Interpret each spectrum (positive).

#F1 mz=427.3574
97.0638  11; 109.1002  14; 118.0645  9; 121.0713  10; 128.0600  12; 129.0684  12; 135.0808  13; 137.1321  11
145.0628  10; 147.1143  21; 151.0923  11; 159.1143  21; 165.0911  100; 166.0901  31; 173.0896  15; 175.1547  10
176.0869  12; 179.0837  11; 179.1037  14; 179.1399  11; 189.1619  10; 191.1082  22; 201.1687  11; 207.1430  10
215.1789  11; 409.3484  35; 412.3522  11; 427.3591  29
The ion is C29H47O2+. Retention 6.7 min.

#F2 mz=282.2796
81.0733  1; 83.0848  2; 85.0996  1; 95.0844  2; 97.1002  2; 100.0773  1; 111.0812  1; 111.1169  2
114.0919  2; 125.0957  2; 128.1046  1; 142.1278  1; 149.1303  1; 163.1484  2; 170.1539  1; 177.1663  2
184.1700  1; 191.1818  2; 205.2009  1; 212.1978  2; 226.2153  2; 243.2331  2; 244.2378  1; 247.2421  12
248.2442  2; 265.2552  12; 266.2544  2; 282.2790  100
Likely the lipid FA 18:1 amide (C18H35NO, [M+H]+). Retention 6.4 min.

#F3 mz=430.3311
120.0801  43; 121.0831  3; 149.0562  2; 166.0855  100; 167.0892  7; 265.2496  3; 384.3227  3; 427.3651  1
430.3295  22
Tentatively the lipid FA 18:1 amide of phenylalanine (C27H43NO3, [M+H]+). Retention 6.9 min.
Peak assignments: 430.3295 precursor; 166.0855 C9H12NO2+; 120.0801 C8H10N+

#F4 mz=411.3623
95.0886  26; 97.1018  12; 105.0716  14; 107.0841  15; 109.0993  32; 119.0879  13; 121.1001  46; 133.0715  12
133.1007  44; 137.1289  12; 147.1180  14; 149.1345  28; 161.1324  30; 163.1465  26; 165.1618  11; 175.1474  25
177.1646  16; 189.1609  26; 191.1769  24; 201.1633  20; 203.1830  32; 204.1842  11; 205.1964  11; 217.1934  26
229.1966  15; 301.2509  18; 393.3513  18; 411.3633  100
The ion is C29H47O+. A better scan would help confirm this. Retention 6.5 min.

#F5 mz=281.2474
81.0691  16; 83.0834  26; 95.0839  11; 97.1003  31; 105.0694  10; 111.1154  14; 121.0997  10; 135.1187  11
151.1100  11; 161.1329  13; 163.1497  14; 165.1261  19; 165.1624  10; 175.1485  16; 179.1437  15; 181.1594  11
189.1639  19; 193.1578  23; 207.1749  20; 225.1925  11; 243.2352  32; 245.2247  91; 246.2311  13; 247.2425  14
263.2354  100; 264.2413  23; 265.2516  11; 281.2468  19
Likely formula C18H32O2 ([M+H]+, ion C18H33O2+). Retention 6.5 min.
Peak assignments: 281.2468 precursor; 263.2354 C18H31O+ loss of H2O; 245.2247 C18H29+ loss of 2 H2O; 207.1749 C14H23O+ loss of C4H10O; 193.1578 C13H21O+ loss of C5H12O; 165.1624 C12H21+ loss of C6H12O2; 165.1261 C11H17O+ loss of C7H16O; 121.0997 C9H13+ loss of C9H20O2; 105.0694 C8H9+ loss of C10H24O2; 97.1003 C7H13+ loss of C11H20O2; 81.0691 C6H9+

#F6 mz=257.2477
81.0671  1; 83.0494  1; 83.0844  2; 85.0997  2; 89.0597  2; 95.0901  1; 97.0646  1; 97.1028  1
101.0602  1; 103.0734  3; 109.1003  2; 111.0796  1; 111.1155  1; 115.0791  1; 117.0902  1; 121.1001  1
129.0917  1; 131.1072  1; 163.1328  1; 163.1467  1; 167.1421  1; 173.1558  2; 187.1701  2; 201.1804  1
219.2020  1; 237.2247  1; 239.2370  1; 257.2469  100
Likely formula C16H32O2 ([M+H]+, ion C16H33O2+). Retention 6.9 min.

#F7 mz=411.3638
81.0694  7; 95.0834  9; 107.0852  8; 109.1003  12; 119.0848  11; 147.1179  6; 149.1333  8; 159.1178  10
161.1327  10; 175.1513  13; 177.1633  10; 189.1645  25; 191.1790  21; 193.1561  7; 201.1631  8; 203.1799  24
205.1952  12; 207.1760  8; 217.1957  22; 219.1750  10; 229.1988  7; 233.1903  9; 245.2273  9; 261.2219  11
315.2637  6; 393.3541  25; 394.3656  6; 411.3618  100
Likely formula C29H46O ([M+H]+, ion C29H47O+). Retention 6.6 min.

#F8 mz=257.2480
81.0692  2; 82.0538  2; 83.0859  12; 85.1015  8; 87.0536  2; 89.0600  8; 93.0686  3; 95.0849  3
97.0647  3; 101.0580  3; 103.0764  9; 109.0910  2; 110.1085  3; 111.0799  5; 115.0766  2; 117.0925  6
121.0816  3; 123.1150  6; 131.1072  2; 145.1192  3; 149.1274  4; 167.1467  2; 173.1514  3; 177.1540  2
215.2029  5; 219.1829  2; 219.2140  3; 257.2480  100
Ion formula probably C16H33O2+. A better scan would help confirm this. Retention 6.9 min.

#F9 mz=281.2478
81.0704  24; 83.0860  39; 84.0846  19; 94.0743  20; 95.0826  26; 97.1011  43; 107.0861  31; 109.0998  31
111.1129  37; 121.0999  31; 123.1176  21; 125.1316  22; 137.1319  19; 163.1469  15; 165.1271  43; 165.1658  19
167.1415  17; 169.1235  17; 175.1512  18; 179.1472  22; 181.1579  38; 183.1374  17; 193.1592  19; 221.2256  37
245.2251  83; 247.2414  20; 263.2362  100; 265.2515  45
Likely formula C18H32O2 ([M+H]+, ion C18H33O2+). Retention 6.5 min.
Peak assignments: 263.2362 C18H31O+ loss of H2O; 245.2251 C18H29+ loss of 2 H2O; 221.2256 C16H29+ loss of C2H4O2; 193.1592 C13H21O+ loss of C5H12O; 183.1374 C11H19O2+ loss of C7H14; 181.1579 C12H21O+ loss of C6H12O; 167.1415 C11H19O+ loss of C7H14O; 165.1271 C11H17O+ loss of C7H16O; 163.1469 C12H19+ loss of C6H14O2; 137.1319 C10H17+ loss of C8H16O2; 125.1316 C9H17+ loss of C9H16O2; 121.0999 C9H13+ loss of C9H20O2; 109.0998 C8H13+ loss of C10H20O2; 107.0861 C8H11+ loss of C10H22O2; 97.1011 C7H13+ loss of C11H20O2; 83.0860 C6H11+ loss of C12H22O2; 81.0704 C6H9+

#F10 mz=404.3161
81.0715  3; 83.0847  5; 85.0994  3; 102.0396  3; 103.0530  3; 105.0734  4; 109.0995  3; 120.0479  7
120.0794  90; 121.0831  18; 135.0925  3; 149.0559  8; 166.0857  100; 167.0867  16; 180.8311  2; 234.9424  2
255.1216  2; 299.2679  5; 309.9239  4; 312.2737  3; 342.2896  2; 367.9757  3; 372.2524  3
[M+H]+ of C25H41NO3; probably Phe-C16:0, CCCCCCCCCCCCCCCC(=O)NC(Cc1ccccc1)C(=O)O or a near isomer. A better scan would help confirm this. Retention 6.8 min.
Peak assignments: 166.0857 C9H12NO2+; 120.0794 C8H10N+; 83.0847 C6H11+
Chance of each structure for C25H41NO3 [M+H]+: Phe-C16:0, CCCCCCCCCCCCCCCC(=O)NC(Cc1ccccc1)C(=O)O 76%; not listed 24%

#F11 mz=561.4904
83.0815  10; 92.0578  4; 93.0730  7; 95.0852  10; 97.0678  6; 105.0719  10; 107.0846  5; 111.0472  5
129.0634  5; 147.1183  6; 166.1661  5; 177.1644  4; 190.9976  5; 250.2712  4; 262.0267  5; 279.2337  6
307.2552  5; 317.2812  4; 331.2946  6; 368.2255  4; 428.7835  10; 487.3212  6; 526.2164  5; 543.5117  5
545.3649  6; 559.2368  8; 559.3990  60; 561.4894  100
Ion formula probably C36H65O4+. A better scan would help confirm this. Retention 6.6 min.

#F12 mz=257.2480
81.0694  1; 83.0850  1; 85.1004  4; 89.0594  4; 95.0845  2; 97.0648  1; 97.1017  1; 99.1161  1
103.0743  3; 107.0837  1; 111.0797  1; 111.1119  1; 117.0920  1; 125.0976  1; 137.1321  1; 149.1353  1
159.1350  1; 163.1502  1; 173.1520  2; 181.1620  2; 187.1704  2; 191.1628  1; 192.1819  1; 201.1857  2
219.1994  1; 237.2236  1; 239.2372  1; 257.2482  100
[M+H]+ of C16H32O2; probably Palmitic acid, CCCCCCCCCCCCCCCC(=O)O or a near isomer. Retention 6.9 min.

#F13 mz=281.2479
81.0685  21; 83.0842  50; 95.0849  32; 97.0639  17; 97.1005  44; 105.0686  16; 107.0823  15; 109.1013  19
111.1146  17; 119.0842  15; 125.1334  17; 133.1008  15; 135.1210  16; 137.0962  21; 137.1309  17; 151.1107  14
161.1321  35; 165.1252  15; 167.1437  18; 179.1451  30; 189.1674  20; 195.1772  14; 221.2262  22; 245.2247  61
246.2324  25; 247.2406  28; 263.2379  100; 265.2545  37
Likely formula C18H32O2 ([M+H]+, ion C18H33O2+). Retention 6.5 min.

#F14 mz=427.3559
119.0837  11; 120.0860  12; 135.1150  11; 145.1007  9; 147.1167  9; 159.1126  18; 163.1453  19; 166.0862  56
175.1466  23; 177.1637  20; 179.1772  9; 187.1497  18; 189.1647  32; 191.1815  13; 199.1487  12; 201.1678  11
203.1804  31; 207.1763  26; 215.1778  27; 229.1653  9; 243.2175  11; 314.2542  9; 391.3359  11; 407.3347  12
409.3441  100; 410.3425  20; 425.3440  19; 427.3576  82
The ion is C29H47O2+. A better scan would help confirm this. Retention 6.7 min.

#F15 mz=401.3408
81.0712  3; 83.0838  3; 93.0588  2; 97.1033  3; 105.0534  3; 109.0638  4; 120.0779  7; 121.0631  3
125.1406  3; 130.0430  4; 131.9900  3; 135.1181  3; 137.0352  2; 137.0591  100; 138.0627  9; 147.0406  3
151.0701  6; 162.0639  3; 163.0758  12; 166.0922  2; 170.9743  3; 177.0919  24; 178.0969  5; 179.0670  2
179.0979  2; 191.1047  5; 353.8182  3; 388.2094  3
Likely formula C27H44O2 ([M+H]+, ion C27H45O2+). A better scan would help confirm this. Retention 6.9 min.
Peak assignments: 191.1047 C12H15O2+; 163.0758 C10H11O2+; 137.0591 C8H9O2+; 109.0638 C7H9O+
Chance of each structure for C27H44O2 [M+H]+: CC(=CCCC(C)CCCC1(C)CCc2cc(O)cc(C)c2O1)CCCC(C)C 16%; 2,8-dimethyl-2-(4,8,12-trimethyltridecyl)chromen-6-ol, Cc1cc(O)cc2c1OC(C)(CCCC(C)CCCC(C)CCCC(C)C)C=C2 16%; CC(=CCCC1(C)CCc2cc(O)cc(C)c2O1)CCCC(C)CCCC(C)C 8%; CC(C)=CCCC(C)CCCC(C)CCCC1(C)CCc2cc(O)cc(C)c2O1 5%; 2,8-dimethyl-2-(2,8,12-trimethyltridecyl)chromen-6-ol, Cc1cc(O)cc2c1OC(C)(CC(C)CCCCCC(C)CCCC(C)C)C=C2 4%; not listed 51%

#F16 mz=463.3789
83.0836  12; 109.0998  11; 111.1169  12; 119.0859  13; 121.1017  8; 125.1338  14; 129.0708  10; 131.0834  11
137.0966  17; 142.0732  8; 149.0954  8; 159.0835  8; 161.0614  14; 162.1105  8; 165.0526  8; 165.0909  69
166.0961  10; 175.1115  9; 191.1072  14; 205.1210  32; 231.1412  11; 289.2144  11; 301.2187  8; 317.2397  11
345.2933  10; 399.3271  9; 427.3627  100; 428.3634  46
Ion formula probably C29H51O4+. Retention 6.7 min.
Peak assignments: 289.2144 C19H29O2+ loss of C10H22O2; 205.1210 C13H17O2+; 191.1072 C12H15O2+; 175.1115 C12H15O+; 165.0909 C10H13O2+; 149.0954 C10H13O+; 137.0966 C9H13O+; 121.1017 C9H13+; 119.0859 C9H11+; 111.1169 C8H15+; 109.0998 C8H13+

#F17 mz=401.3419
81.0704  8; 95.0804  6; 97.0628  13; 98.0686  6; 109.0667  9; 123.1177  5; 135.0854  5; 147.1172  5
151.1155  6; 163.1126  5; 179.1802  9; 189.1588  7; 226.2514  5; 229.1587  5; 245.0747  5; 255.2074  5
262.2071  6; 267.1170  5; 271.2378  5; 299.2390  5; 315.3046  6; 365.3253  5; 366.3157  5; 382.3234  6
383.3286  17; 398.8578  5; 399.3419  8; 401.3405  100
Ion formula probably C27H45O2+. A better scan would help confirm this. Retention 6.6 min.

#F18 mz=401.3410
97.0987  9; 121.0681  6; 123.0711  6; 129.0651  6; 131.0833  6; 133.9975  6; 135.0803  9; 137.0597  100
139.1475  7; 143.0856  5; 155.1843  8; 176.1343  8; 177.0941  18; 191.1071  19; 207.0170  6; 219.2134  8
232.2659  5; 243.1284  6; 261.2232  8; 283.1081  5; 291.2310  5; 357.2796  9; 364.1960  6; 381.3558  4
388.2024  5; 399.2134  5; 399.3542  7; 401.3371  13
Likely formula C27H44O2 ([M+H]+, ion C27H45O2+). Retention 6.9 min.
Peak assignments: 401.3371 precursor; 357.2796 C24H37O2+ loss of C3H8; 291.2310 C19H31O2+ loss of C8H14; 191.1071 C12H15O2+; 143.0856 C11H11+; 139.1475 C10H19+; 137.0597 C8H9O2+; 135.0803 C9H11O+
Chance of each structure for C27H44O2 [M+H]+: CC(=CCCC(C)CCCC1(C)CCc2cc(O)cc(C)c2O1)CCCC(C)C 20%; 2,8-dimethyl-2-(4,8,12-trimethyltridecyl)chromen-6-ol, Cc1cc(O)cc2c1OC(C)(CCCC(C)CCCC(C)CCCC(C)C)C=C2 19%; CC(=CCCC1(C)CCc2cc(O)cc(C)c2O1)CCCC(C)CCCC(C)C 10%; CC(C)=CCCC(C)CCCC(C)CCCC1(C)CCc2cc(O)cc(C)c2O1 6%; 2,8-dimethyl-2-(2,8,12-trimethyltridecyl)chromen-6-ol, Cc1cc(O)cc2c1OC(C)(CC(C)CCCCCC(C)CCCC(C)C)C=C2 5%; not listed 40%

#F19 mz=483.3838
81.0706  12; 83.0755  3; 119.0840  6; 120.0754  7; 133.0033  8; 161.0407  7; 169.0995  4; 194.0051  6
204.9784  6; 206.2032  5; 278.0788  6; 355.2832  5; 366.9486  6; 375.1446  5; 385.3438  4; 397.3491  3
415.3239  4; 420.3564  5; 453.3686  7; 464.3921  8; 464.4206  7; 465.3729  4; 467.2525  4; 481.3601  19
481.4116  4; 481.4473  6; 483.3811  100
Ion formula probably C32H51O3+. Retention 6.6 min.

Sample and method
Organism or sample type: Homo sapiens
Instrument: maXis
Study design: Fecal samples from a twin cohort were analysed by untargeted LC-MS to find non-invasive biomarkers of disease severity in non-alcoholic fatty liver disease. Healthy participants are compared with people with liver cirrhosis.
Clinical group: liver cirrhosis
Material: feces
Method: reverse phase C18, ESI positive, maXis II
Extract: methanol-water (1:1)
Dataset: twin study
Tags: fecal, NAFLD, twins
